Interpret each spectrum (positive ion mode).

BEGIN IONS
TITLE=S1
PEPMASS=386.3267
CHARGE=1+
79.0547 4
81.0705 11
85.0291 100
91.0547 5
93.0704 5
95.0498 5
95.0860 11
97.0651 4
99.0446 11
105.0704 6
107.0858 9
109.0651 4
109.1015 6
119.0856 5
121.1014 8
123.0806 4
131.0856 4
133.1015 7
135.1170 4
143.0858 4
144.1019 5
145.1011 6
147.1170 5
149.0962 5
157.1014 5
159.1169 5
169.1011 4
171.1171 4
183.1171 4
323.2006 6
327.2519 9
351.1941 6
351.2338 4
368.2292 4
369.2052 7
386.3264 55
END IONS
Best ion formula, uncertain: C22H44NO4+. Eluted at 610 s.
Peaks: 386.3264 = C22H44NO4+ (precursor); 171.1171 = C13H15+; 159.1169 = C12H15+; 157.1014 = C12H13+; 149.0962 = C10H13O+; 147.1170 = C11H15+; 144.1019 = C7H14NO2+; 135.1170 = C10H15+; 131.0856 = C10H11+; 123.0806 = C8H11O+; 121.1014 = C9H13+; 119.0856 = C9H11+; 109.1015 = C8H13+; 107.0858 = C8H11+; 105.0704 = C8H9+; 99.0446 = C5H7O2+; 97.0651 = C6H9O+; 95.0860 = C7H11+; 95.0498 = C6H7O+; 93.0704 = C7H9+; 91.0547 = C7H7+; 85.0291 = C4H5O2+; 81.0705 = C6H9+

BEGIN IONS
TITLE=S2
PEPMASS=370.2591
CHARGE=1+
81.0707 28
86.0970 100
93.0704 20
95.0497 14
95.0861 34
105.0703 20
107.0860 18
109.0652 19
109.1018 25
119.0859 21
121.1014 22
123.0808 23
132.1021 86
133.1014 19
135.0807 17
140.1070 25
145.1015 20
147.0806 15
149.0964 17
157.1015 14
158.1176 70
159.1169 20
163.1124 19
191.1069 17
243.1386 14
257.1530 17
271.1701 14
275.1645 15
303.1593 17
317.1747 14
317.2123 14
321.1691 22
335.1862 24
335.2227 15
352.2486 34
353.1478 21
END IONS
C20H36NO5+; most likely C20H35NO5 as [M+H]+. No structure assigned. Eluted at 565 s.
Peaks: 352.2486 = C20H34NO4+ (loss of H2O); 335.2227 = C20H31O4+ (loss of H2O + NH3); 317.2123 = C20H29O3+ (loss of 2 H2O + NH3); 275.1645 = C17H23O3+ (loss of C3H13NO2); 271.1701 = C18H23O2+ (loss of C2H13NO3); 191.1069 = C12H15O2+ (loss of C8H21NO3); 163.1124 = C11H15O+; 159.1169 = C12H15+; 158.1176 = C8H16NO2+; 157.1015 = C12H13+; 149.0964 = C10H13O+; 147.0806 = C10H11O+; 140.1070 = C8H14NO+; 135.0807 = C9H11O+; 132.1021 = C6H14NO2+; 123.0808 = C8H11O+; 121.1014 = C9H13+; 119.0859 = C9H11+; 109.1018 = C8H13+; 109.0652 = C7H9O+; 107.0860 = C8H11+; 105.0703 = C8H9+; 95.0861 = C7H11+; 95.0497 = C6H7O+; 93.0704 = C7H9+; 86.0970 = C5H12N+; 81.0707 = C6H9+

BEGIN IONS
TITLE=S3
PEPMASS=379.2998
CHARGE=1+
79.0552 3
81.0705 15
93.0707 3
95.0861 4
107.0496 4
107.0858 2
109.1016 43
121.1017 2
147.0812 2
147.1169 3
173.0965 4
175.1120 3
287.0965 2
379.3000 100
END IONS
Best ion formula, uncertain: C27H39O+. This spectrum alone may not be enough to confirm it. Eluted at 731 s.
Peaks: 379.3000 = C27H39O+ (precursor); 175.1120 = C12H15O+; 173.0965 = C12H13O+; 147.1169 = C11H15+; 147.0812 = C10H11O+; 121.1017 = C9H13+; 109.1016 = C8H13+; 107.0858 = C8H11+; 107.0496 = C7H7O+; 95.0861 = C7H11+; 93.0707 = C7H9+; 81.0705 = C6H9+; 79.0552 = C6H7+

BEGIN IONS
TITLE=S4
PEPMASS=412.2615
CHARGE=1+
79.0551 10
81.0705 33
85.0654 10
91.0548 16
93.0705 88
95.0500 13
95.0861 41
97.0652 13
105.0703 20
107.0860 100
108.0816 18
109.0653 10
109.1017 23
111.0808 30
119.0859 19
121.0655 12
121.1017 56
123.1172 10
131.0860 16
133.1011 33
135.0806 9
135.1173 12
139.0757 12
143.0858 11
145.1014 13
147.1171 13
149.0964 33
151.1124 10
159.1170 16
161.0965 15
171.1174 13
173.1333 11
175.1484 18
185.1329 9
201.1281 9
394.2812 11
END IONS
Small ions: 173.1333 C13H17+, 171.1174 C13H15+, 161.0965 C11H13O+, 159.1170 C12H15+, 151.1124 C10H15O+, 149.0964 C10H13O+, 147.1171 C11H15+, 143.0858 C11H11+, 135.1173 C10H15+, 135.0806 C9H11O+, 131.0860 C10H11+, 123.1172 C9H15+, 121.1017 C9H13+, 121.0655 C8H9O+, 119.0859 C9H11+, 111.0808 C7H11O+, 109.1017 C8H13+, 109.0653 C7H9O+, 108.0816 C7H10N+, 107.0860 C8H11+, 105.0703 C8H9+, 97.0652 C6H9O+, 95.0861 C7H11+, 95.0500 C6H7O+, 93.0705 C7H9+, 91.0548 C7H7+, 85.0654 C5H9O+, 81.0705 C6H9+. Tentative formulas, best first: C22H39NO4P+, score 0.32. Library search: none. Eluted at 650 s.

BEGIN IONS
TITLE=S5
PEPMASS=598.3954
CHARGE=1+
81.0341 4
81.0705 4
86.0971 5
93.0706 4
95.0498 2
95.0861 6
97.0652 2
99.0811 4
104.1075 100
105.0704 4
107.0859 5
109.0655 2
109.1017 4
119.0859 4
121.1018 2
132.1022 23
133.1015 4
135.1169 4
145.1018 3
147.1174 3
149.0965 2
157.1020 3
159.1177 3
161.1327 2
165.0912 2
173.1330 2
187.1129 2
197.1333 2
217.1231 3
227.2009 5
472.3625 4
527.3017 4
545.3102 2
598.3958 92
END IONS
Tentative formulas, best first: C32H56NO9+, score 0.80. Assuming C32H56NO9+: fragments: 227.2009 C14H27O2+, 109.1017 C8H13+, 107.0859 C8H11+, 105.0704 C8H9+, 95.0861 C7H11+, 93.0706 C7H9+, 81.0705 C6H9+, 81.0341 C5H5O+. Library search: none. Eluted at 648 s.

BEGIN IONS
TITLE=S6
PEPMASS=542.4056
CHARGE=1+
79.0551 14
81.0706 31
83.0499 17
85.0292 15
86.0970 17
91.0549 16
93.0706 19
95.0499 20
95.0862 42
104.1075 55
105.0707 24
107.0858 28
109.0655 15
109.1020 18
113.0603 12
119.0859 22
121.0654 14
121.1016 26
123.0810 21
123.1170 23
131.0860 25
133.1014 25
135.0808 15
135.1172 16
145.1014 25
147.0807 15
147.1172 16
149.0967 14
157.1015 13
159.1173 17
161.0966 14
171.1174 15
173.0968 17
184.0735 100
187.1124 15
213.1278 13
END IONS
Small ions: 171.1174 C13H15+, 159.1173 C12H15+, 157.1015 C12H13+, 149.0967 C10H13O+, 147.1172 C11H15+, 147.0807 C10H11O+, 135.1172 C10H15+, 135.0808 C9H11O+, 131.0860 C10H11+, 123.1170 C9H15+, 123.0810 C8H11O+, 121.1016 C9H13+, 121.0654 C8H9O+, 119.0859 C9H11+, 113.0603 C6H9O2+, 109.1020 C8H13+, 109.0655 C7H9O+, 107.0858 C8H11+, 105.0707 C8H9+, 104.1075 C5H14NO+, 95.0862 C7H11+, 95.0499 C6H7O+, 93.0706 C7H9+, 91.0549 C7H7+, 86.0970 C5H12N+, 85.0292 C4H5O2+, 83.0499 C5H7O+, 81.0706 C6H9+, 79.0551 C6H7+. Formula: undetermined. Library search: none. Eluted at 579 s.

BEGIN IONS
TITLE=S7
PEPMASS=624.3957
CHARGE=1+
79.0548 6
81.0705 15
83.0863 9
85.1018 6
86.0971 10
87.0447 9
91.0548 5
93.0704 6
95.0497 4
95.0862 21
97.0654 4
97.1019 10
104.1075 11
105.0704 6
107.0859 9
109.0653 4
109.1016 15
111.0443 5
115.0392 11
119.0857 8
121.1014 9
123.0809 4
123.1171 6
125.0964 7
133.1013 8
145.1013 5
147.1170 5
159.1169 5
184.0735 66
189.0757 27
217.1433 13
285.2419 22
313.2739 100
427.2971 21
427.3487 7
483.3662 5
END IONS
Small ions: 125.0964 C8H13O+, 123.1171 C9H15+, 121.1014 C9H13+, 119.0857 C9H11+, 115.0392 C5H7O3+, 109.1016 C8H13+, 107.0859 C8H11+, 105.0704 C8H9+, 104.1075 C5H14NO+, 97.1019 C7H13+, 95.0862 C7H11+, 93.0704 C7H9+, 91.0548 C7H7+, 87.0447 C4H7O2+, 86.0971 C5H12N+, 85.1018 C6H13+, 83.0863 C6H11+, 81.0705 C6H9+, 79.0548 C6H7+. Formula: undetermined. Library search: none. Eluted at 632 s.

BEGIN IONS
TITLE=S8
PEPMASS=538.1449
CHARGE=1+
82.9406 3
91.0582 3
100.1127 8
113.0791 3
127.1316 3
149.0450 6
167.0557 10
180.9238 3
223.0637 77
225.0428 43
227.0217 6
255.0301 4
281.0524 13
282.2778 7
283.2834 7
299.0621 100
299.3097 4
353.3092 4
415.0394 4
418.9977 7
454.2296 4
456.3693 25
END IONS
Small ions: 149.0450 C5H9O5+, 100.1127 C6H14N+. Formula: undetermined. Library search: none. Eluted at 702 s.

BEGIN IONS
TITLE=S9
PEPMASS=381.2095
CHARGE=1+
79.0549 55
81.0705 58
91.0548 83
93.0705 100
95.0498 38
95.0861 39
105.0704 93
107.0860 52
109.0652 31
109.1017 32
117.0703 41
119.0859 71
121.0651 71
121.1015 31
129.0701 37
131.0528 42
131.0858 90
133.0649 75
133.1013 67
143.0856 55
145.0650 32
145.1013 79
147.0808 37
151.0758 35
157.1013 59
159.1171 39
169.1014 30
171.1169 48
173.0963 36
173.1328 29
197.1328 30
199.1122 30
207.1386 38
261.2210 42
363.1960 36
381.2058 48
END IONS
Tentative formulas, best first: C22H26FN4O+, score 0.67; C21H33O4S+, score 0.33. Top candidate: [M+H]+ of C22H25FN4O. Assuming C22H26FN4O+: fragment formulas: 199.1122 C14H15O+, 197.1328 C15H17+, 173.1328 C13H17+, 173.0963 C12H13O+, 171.1169 C13H15+, 169.1014 C13H13+, 159.1171 C12H15+, 157.1013 C12H13+, 147.0808 C10H11O+, 145.0650 C10H9O+, 143.0856 C11H11+, 133.0649 C9H9O+, 131.0858 C10H11+, 129.0701 C10H9+, 121.1015 C9H13+, 121.0651 C8H9O+, 119.0859 C9H11+, 117.0703 C9H9+, 109.1017 C8H13+, 109.0652 C7H9O+, 107.0860 C8H11+, 105.0704 C8H9+, 95.0861 C7H11+, 95.0498 C6H7O+, 81.0705 C6H9+. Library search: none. Eluted at 612 s.

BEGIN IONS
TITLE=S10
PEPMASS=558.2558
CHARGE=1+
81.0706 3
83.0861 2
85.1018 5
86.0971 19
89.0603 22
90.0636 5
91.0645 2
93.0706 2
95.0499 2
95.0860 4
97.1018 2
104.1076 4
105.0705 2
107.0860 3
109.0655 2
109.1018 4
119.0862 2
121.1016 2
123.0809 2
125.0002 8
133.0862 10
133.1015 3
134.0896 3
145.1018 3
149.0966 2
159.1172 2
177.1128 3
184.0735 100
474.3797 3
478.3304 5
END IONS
Small ions: 89.0603 C4H9O2+, 86.0971 C5H12N+. Tentative formulas, best first: C26H40NO12+, score 0.22. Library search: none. Eluted at 648 s.

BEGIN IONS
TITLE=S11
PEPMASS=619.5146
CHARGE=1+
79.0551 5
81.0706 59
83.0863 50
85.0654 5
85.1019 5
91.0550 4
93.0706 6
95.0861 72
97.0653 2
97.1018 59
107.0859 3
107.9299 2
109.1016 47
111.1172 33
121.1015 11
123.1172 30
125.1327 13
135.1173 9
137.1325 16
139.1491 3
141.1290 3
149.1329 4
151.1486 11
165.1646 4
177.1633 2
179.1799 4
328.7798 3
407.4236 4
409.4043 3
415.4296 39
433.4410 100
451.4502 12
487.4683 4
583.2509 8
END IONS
C35H71O8+; most likely C35H70O8 as [M+H]+. No structure assigned. Eluted at 715 s.
Peaks: 165.1646 = C12H21+; 151.1486 = C11H19+; 149.1329 = C11H17+; 137.1325 = C10H17+; 135.1173 = C10H15+; 125.1327 = C9H17+; 123.1172 = C9H15+; 121.1015 = C9H13+; 111.1172 = C8H15+; 109.1016 = C8H13+; 97.1018 = C7H13+; 95.0861 = C7H11+; 93.0706 = C7H9+; 85.1019 = C6H13+; 85.0654 = C5H9O+; 83.0863 = C6H11+; 81.0706 = C6H9+; 79.0551 = C6H7+

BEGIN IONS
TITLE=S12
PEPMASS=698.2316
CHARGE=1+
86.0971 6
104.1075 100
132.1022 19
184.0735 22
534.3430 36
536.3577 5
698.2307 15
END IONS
Small ions: 132.1022 C6H14NO2+, 104.1075 C5H14NO+, 86.0971 C5H12N+. Formula: undetermined. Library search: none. Eluted at 605 s.

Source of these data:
Source given for the study: environmental samples
MS platform: Q Exactive
Preparation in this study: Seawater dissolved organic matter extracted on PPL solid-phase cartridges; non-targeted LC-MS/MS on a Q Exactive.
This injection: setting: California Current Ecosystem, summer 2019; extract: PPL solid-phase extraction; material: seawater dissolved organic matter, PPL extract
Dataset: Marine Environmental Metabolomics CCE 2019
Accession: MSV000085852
